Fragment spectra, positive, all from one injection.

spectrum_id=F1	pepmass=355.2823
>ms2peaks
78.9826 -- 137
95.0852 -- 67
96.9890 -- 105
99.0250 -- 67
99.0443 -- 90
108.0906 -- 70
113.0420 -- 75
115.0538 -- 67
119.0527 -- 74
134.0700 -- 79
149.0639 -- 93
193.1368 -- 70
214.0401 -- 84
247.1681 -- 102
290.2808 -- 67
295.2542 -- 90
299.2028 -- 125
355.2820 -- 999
Tentative composition C21H39O4+. A better scan would help confirm this. Retention 402 s.

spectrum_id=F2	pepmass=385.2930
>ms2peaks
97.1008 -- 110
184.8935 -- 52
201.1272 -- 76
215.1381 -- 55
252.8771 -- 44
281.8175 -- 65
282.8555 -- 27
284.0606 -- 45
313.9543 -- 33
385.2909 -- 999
Reads as siloxane background ion. A better scan would help confirm this. Estimated probability 0.89. Retention 404 s.

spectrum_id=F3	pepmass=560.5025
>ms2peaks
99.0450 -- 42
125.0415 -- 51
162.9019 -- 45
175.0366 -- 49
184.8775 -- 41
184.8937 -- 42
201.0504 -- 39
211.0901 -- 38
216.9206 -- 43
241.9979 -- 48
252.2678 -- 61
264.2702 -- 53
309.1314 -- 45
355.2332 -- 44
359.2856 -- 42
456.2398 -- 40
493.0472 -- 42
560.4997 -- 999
Ion formula C34H67NNaO3+; adduct and structure open. Another ion of the same compound would help confirm this. Retention 405 s.

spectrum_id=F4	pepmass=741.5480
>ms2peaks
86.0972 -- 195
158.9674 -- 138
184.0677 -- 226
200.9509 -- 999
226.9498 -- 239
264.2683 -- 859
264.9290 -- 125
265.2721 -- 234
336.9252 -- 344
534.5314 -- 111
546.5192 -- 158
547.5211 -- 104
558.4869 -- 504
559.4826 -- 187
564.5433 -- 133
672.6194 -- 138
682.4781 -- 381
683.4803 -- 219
Tentative composition C39H79N2NaO7P+. A better scan would help confirm this. Retention 407 s.

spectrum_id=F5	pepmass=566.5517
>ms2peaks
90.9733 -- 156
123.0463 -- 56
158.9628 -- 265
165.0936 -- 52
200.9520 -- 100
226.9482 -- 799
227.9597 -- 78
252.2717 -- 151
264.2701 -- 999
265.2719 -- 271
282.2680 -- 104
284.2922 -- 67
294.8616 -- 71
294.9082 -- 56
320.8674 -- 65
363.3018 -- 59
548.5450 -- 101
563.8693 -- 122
Probably Cer 36:1;O2, C36H71NO3, as [M+H]+. Much of the strong signal is not assigned to this ion. Retention 407 s.

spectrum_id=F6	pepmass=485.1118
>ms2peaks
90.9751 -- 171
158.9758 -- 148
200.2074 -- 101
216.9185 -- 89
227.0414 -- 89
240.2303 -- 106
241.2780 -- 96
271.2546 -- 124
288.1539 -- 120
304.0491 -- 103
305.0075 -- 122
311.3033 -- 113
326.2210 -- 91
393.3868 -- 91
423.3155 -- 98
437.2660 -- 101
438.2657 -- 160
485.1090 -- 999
Ion formula C23H21F3N2NaO3S+; adduct and structure open. Another ion of the same compound would help confirm this. Retention 409 s.

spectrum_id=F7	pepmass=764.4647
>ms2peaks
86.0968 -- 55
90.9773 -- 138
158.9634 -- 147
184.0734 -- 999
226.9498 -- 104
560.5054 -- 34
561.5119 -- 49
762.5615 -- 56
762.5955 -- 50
Tentative composition C45H67NO7P+. Estimated probability 0.57. Retention 411 s.
Fragment ions: 86.0968: C5H12N+; 184.0734: C5H15NO4P+
Possible structures (probability): 16% CCCCCCCCCCCCCCCC(=O)OCC(COP(=O)([O-])OCC[N+](C)(C)C)OC(=O)CCc1ccc(C=CC=CC=Cc2ccccc2)cc1 as [M+H-H2O]+; 6% CCCCCCCCC=CCCCCCCCC(=O)OC(COC(c1ccccc1)(c1ccccc1)c1ccccc1)COP(=O)([O-])OCC[N+](C)(C)C as [M+H]+; 78% none of these

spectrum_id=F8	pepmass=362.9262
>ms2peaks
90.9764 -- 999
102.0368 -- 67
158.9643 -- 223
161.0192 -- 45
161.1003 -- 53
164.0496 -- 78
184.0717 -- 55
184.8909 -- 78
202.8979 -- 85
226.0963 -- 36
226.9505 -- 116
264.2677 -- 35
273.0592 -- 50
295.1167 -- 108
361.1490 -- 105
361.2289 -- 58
Reads as inorganic or metal-containing ion. Estimated probability 0.80. Retention 412 s.

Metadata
Source: Cutibacterium acnes
Mass spectrometer: maXis
Method: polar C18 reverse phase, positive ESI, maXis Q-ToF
Extract: methanol
Medium: fecal culture medium with bile salts
Strain: Propionibacterium acnes HL025PA1
Time: 72 h anaerobic incubation
Material: bacterial culture
Data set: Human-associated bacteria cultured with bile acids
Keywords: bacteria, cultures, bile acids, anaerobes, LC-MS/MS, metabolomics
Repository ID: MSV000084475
